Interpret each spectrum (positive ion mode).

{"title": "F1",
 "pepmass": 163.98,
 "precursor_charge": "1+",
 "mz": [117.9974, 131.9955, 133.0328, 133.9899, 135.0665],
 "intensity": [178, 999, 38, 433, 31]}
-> Reads as inorganic or metal-containing ion. This scan alone may not settle the call. RT 16.7 min.

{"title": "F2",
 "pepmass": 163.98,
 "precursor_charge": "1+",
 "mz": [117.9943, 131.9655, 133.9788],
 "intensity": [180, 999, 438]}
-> Reads as inorganic or metal-containing ion. This scan alone may not settle the call. RT 16.7 min.

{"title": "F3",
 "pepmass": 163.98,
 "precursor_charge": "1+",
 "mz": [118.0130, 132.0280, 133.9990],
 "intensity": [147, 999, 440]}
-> Reads as inorganic or metal-containing ion. This scan alone may not settle the call. RT 16.8 min.

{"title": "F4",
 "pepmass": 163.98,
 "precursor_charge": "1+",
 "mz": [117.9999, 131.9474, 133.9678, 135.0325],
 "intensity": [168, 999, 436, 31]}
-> Probably not a sample metabolite as such: iron adduct ion, FeC6H6NO+. This scan alone may not settle the call. RT 16.7 min.

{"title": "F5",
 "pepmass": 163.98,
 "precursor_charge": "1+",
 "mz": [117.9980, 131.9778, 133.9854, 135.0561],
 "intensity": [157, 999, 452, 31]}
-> Reads as inorganic or metal-containing ion. This scan alone may not settle the call. RT 16.8 min.

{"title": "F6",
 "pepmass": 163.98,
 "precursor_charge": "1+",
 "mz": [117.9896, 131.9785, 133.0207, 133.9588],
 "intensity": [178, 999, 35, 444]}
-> Reads as inorganic or metal-containing ion. This scan alone may not settle the call. RT 16.7 min.

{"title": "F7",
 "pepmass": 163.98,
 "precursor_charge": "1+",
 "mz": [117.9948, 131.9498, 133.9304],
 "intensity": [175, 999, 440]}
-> Reads as inorganic or metal-containing ion. RT 16.7 min.

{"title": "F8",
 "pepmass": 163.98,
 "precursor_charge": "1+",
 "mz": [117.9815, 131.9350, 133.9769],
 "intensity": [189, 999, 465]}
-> Reads as inorganic or metal-containing ion. This scan alone may not settle the call. RT 16.7 min.

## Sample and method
Acquired on: LTQ Orbitrap Velos (Thermo Scientific)
Run type: pooled QC
Title: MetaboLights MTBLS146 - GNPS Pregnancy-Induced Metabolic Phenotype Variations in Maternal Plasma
Tags: Homo sapiens
